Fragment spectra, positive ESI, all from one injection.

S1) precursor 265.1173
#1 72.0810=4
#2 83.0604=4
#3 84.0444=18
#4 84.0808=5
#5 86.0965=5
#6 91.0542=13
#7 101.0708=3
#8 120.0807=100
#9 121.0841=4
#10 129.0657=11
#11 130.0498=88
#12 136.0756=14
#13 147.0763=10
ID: [M+H]+ of C13H16N2O4, probably Phenylacetylglutamine, NC(=O)CCC(NC(=O)Cc1ccccc1)C(=O)O. Class: Carboxylic acids and derivatives. Observed at 1.3 min.
Possible structures for C13H16N2O4 [M+H]+ (probability): Phenylacetylglutamine, NC(=O)CCC(NC(=O)Cc1ccccc1)C(=O)O: 83% | other: 17%
Peak formulas, by exact mass: m/z 72.0810 C4H10N+ (C9H7NO4 lost) | m/z 84.0444 C4H6NO+ (C9H11NO3 lost) | m/z 84.0808 C5H10N+ (C8H7NO4 lost) | m/z 86.0965 C5H12N+ (C8H5NO4 lost) | m/z 91.0542 C7H7+ benzyl/tropylium | m/z 120.0807 C8H10N+ (C5H7NO4 lost) | m/z 129.0657 C5H9N2O2+ (C8H8O2 lost) | m/z 130.0498 C5H8NO3+ (C8H9NO lost) | m/z 136.0756 C8H10NO+ (C5H7NO3 lost) | m/z 147.0763 C5H11N2O3+ (C8H6O lost)

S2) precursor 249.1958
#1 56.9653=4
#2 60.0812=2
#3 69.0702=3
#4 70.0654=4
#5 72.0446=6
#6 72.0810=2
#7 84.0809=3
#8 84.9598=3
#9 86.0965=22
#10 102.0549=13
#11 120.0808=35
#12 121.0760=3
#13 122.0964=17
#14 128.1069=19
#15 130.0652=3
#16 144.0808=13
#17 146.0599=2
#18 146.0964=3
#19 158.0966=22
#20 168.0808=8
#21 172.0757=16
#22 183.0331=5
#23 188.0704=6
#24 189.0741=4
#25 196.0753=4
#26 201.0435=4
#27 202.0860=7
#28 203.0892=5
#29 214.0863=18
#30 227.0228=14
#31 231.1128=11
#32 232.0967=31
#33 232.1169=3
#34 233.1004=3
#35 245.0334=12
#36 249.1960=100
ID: Tentative composition C15H25N2O+. Observed at 1.3 min.

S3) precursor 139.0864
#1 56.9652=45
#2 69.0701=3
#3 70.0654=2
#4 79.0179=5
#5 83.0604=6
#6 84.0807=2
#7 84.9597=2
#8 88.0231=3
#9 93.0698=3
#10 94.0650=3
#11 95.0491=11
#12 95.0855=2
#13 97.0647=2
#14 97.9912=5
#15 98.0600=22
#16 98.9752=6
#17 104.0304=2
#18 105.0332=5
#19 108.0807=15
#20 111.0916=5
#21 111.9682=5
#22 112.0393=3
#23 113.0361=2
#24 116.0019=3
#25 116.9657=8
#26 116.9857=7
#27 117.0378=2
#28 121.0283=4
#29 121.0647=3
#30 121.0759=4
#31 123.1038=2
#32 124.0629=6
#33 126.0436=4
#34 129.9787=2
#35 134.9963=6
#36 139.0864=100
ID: Composition C7H11N2O+; not identified further. Observed at 1.3 min.

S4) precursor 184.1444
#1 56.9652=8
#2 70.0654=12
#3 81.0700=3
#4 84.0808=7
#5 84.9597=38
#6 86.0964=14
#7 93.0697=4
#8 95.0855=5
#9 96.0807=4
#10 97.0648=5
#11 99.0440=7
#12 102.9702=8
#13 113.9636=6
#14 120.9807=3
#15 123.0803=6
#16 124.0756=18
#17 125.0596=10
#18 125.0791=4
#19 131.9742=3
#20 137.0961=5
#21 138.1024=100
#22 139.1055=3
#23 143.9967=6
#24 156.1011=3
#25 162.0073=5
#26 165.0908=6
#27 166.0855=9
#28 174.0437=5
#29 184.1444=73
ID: Tentative composition C9H18N3O+. Observed at 1.3 min.
Peak formulas, by exact mass: m/z 70.0654 C4H8N+ (C5H10N2O lost) | m/z 84.0808 C5H10N+ (C4H8N2O lost) | m/z 86.0964 C5H12N+ (C4H6N2O lost) | m/z 93.0697 C7H9+ (C2H9N3O lost) | m/z 95.0855 C7H11+ (C2H7N3O lost) | m/z 96.0807 C6H10N+ (C3H8N2O lost) | m/z 97.0648 C6H9O+ (C3H9N3 lost) | m/z 123.0803 C8H11O+ (CH7N3 lost) | m/z 124.0756 C7H10NO+ (C2H8N2 lost) | m/z 138.1024 C7H12N3+ (C2H6O lost) | m/z 184.1444 C9H18N3O+ precursor

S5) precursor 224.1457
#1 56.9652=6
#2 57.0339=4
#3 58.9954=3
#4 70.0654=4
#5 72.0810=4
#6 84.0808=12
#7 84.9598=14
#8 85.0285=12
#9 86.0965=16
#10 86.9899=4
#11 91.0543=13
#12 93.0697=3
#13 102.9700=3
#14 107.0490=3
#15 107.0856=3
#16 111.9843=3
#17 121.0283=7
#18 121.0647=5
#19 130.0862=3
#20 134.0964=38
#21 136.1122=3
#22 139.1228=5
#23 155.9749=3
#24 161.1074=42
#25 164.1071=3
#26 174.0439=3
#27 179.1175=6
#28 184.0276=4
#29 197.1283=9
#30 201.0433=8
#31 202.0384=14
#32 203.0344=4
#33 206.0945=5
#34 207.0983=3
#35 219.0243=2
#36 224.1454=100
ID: By mass alone: 136.1122 C9H14N+, 134.0964 C9H12N+, 107.0856 C8H11+, 93.0697 C7H9+, 91.0543 C7H7+, 86.0965 C5H12N+, 84.0808 C5H10N+, 72.0810 C4H10N+, 70.0654 C4H8N+. Possible markers: 91.0543 (benzyl or tropylium), 86.0965 (leucine or isoleucine immonium), 84.0808 (lysine or pipecolate immonium). Formula: undetermined. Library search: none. Observed at 1.3 min.

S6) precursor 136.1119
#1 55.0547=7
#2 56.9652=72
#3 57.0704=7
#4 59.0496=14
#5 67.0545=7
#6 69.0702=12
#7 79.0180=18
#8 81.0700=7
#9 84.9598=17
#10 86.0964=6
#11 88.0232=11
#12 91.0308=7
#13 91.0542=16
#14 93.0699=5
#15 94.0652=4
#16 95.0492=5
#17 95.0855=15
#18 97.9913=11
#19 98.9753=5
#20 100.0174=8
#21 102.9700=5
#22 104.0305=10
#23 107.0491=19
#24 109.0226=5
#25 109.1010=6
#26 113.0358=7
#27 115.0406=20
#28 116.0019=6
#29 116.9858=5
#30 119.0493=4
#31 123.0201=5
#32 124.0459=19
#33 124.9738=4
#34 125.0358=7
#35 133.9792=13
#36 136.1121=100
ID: Tentative composition C9H14N+. Much of the strong signal is not assigned to this ion. Observed at 1.3 min.

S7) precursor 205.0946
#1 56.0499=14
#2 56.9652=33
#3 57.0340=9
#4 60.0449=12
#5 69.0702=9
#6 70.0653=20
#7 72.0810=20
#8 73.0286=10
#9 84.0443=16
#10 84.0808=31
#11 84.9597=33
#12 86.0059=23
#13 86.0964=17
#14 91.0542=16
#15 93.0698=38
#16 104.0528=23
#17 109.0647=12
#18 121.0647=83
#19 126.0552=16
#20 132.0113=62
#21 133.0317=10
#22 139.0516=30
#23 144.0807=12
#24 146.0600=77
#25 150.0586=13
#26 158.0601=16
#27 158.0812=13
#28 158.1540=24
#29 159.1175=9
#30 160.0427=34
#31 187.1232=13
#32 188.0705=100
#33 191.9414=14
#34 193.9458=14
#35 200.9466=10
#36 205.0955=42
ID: By mass alone: 158.0812 C7H12NO3+, 126.0552 C6H8NO2+, 121.0647 C8H9O+, 109.0647 C7H9O+, 93.0698 C7H9+, 91.0542 C7H7+, 86.0964 C5H12N+, 84.0808 C5H10N+, 84.0443 C4H6NO+, 73.0286 C3H5O2+, 72.0810 C4H10N+, 70.0653 C4H8N+, 69.0702 C5H9+, 60.0449 C2H6NO+, 57.0340 C3H5O+, 56.0499 C3H6N+. Possible markers: 91.0542 (benzyl or tropylium), 86.0964 (leucine or isoleucine immonium), 84.0808 (lysine or pipecolate immonium). Formula: undetermined. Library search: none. Observed at 1.3 min.

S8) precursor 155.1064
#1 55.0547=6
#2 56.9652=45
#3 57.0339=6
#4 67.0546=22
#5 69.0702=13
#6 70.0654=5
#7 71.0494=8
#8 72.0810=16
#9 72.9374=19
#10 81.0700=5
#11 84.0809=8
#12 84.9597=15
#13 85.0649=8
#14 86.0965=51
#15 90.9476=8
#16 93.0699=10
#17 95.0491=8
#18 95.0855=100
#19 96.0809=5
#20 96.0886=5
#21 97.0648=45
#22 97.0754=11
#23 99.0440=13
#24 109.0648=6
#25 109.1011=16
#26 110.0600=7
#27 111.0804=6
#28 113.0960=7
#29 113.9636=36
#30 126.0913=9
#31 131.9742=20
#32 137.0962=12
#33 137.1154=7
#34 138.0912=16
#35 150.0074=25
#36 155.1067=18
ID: Precursor loses H2O to 137.0962, CH2O2 to 109.1011, C4H8 to 99.0440, C2H4O2 to 95.0855. By mass alone: 137.0962 C9H13O+, 126.0913 C7H12NO+, 113.0960 C7H13O+, 111.0804 C7H11O+, 110.0600 C6H8NO+, 109.1011 C8H13+, 109.0648 C7H9O+, 99.0440 C5H7O2+, 97.0754 C5H9N2+, 97.0648 C6H9O+, 96.0809 C6H10N+, 95.0855 C7H11+, 95.0491 C6H7O+, 93.0699 C7H9+, 86.0965 C5H12N+, 85.0649 C5H9O+, 84.0809 C5H10N+, 71.0494 C4H7O+, 69.0702 C5H9+, 67.0546 C5H7+, 57.0339 C3H5O+, 55.0547 C4H7+. Possible markers: 86.0965 (leucine or isoleucine immonium). Formula: undetermined. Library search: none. Observed at 1.3 min.

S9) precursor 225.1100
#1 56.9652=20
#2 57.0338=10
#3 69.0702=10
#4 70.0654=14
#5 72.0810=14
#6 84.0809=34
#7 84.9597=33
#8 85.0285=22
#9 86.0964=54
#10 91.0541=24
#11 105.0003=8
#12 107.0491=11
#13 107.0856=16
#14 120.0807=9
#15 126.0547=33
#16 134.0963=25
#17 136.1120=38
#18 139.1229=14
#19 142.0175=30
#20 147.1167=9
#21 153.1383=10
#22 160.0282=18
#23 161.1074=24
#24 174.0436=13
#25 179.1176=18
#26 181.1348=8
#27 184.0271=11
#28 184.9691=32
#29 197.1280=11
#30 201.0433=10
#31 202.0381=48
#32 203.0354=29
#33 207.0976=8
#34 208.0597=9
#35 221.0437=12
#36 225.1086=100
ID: By mass alone: 161.1074 C10H13N2+, 134.0963 C9H12N+, 120.0807 C8H10N+, 86.0964 C5H12N+, 85.0285 C4H5O2+, 84.0809 C5H10N+, 72.0810 C4H10N+, 70.0654 C4H8N+, 69.0702 C5H9+, 57.0338 C3H5O+. Possible markers: 120.0807 (phenylalanine immonium), 86.0964 (leucine or isoleucine immonium), 84.0809 (lysine or pipecolate immonium). Formula: undetermined. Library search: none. Observed at 1.4 min.

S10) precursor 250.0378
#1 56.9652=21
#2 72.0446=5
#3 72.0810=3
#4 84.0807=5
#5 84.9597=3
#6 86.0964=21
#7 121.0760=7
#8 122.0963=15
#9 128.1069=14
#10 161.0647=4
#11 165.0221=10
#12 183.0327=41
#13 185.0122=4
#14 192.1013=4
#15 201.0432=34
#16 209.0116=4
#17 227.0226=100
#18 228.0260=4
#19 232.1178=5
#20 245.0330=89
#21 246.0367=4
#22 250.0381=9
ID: Probably not a sample metabolite as such: calcium adduct ion, CaC10H12NO4+. Observed at 1.4 min.

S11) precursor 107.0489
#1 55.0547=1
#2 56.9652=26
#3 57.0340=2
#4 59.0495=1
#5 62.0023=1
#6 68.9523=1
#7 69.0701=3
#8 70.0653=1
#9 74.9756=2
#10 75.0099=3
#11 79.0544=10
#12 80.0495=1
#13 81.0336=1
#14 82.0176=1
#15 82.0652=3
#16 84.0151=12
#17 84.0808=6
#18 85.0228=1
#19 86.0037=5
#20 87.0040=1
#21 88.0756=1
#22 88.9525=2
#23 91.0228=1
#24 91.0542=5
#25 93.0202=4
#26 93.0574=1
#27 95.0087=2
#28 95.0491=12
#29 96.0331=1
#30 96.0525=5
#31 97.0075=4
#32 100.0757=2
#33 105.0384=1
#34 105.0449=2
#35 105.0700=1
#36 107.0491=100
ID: Precursor loses CO to 79.0544. By mass alone: 91.0542 C7H7+, 79.0544 C6H7+, 59.0495 C3H7O+, 57.0340 C3H5O+. Possible markers: 91.0542 (benzyl or tropylium). Formula: undetermined. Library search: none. Observed at 1.4 min.

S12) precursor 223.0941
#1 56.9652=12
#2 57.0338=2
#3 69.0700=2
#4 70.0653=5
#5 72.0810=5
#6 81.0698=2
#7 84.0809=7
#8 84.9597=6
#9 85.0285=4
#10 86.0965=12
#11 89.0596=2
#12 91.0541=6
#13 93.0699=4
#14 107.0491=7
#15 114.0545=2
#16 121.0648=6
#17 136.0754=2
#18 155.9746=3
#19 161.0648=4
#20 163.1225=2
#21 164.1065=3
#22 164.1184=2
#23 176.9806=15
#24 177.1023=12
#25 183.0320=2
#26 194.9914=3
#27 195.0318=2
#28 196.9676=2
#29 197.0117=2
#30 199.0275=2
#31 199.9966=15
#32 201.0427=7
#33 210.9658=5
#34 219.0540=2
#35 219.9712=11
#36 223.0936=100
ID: By mass alone: 114.0545 C5H8NO2+, 93.0699 C7H9+, 89.0596 C4H9O2+, 86.0965 C5H12N+, 85.0285 C4H5O2+, 84.0809 C5H10N+, 81.0698 C6H9+, 72.0810 C4H10N+, 70.0653 C4H8N+, 69.0700 C5H9+, 57.0338 C3H5O+. Possible markers: 89.0596 (polyethylene glycol unit), 86.0965 (leucine or isoleucine immonium), 84.0809 (lysine or pipecolate immonium). Formula: undetermined. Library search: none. Observed at 1.4 min.

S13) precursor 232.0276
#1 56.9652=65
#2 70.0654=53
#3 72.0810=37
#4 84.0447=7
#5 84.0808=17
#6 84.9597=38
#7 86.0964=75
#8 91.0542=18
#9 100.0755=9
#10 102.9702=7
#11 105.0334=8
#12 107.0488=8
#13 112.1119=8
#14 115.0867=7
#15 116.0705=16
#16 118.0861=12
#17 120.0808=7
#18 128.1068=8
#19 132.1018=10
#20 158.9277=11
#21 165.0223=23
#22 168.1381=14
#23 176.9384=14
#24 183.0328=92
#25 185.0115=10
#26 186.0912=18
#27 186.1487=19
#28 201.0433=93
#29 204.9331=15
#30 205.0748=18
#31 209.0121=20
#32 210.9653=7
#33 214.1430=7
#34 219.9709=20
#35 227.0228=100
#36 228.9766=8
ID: By mass alone: 107.0488 C7H7O+, 91.0542 C7H7+, 84.0447 C4H6NO+, 70.0654 C4H8N+. Possible markers: 91.0542 (benzyl or tropylium), 70.0654 (proline immonium). Formula: undetermined. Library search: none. Observed at 1.5 min.

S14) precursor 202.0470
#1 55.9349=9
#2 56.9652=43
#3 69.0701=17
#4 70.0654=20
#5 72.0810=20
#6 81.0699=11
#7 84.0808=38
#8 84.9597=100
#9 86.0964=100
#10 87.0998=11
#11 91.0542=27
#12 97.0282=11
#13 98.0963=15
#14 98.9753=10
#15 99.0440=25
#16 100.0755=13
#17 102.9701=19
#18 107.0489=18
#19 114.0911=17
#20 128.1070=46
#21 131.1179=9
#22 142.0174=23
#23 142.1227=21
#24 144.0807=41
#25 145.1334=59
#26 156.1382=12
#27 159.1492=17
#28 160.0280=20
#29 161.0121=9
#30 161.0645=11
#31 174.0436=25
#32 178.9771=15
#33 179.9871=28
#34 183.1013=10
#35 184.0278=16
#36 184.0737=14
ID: By mass alone: 107.0489 C7H7O+, 99.0440 C5H7O2+, 97.0282 C5H5O2+, 91.0542 C7H7+. Possible markers: 91.0542 (benzyl or tropylium). Formula: undetermined. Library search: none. Observed at 1.5 min.

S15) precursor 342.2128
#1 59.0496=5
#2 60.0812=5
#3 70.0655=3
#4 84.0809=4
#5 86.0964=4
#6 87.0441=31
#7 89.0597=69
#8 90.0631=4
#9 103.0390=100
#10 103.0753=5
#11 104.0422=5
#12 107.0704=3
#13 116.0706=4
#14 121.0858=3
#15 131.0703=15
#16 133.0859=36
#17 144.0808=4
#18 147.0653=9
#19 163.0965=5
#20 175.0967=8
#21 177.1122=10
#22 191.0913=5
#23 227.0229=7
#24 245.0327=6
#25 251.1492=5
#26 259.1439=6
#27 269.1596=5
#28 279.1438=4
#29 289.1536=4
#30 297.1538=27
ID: Tentatively CCOC(=O)COCCOCCOCCOCCOCCO or a related isomer (C14H28O8, [M+NH4]+). Observed at 1.5 min.
Possible structures for C14H28O8 [M+NH4]+ (probability): CCOC(=O)COCCOCCOCCOCCOCCO: 42% | other: 58%
Peak formulas, by exact mass: m/z 59.0496 C3H7O+ | m/z 87.0441 C4H7O2+ | m/z 89.0597 C4H9O2+ | m/z 103.0390 C4H7O3+ | m/z 103.0753 C5H11O2+ | m/z 131.0703 C6H11O3+ | m/z 133.0859 C6H13O3+ | m/z 147.0653 C6H11O4+ (C8H21NO4 lost) | m/z 163.0965 C7H15O4+ (C7H17NO4 lost) | m/z 175.0967 C8H15O4+ (C6H17NO4 lost) | m/z 177.1122 C8H17O4+ (C6H15NO4 lost) | m/z 251.1492 C11H23O6+ (C3H9NO2 lost) | m/z 269.1596 C11H25O7+ (C3H7NO lost) | m/z 297.1538 C12H25O8+ (C2H7N lost)

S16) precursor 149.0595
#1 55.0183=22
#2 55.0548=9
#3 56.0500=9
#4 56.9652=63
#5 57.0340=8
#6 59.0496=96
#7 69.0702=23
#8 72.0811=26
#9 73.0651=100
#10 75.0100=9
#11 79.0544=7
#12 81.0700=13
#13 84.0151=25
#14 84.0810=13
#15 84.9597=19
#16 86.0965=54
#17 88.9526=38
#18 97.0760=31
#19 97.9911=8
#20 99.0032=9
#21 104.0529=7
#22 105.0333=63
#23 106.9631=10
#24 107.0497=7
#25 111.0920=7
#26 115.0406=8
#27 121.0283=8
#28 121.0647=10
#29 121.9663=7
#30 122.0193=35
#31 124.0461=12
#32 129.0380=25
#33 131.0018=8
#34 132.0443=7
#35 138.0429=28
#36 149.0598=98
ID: Precursor loses CO to 121.0647. By mass alone: 121.0647 C8H9O+, 107.0497 C7H7O+, 86.0965 C5H12N+, 84.0810 C5H10N+, 79.0544 C6H7+, 73.0651 C4H9O+, 72.0811 C4H10N+, 69.0702 C5H9+, 59.0496 C3H7O+, 57.0340 C3H5O+, 56.0500 C3H6N+, 55.0548 C4H7+, 55.0183 C3H3O+. Possible markers: 86.0965 (leucine or isoleucine immonium). Formula: undetermined. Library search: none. Observed at 1.5 min.

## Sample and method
Species: Homo sapiens
Acquired on: Q Exactive
Study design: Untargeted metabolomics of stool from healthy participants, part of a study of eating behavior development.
Extract: ethanol-water (9:1)
Method: C18 RP-UHPLC, Q Exactive, positive mode
Clinical group: healthy
Material: stool
Data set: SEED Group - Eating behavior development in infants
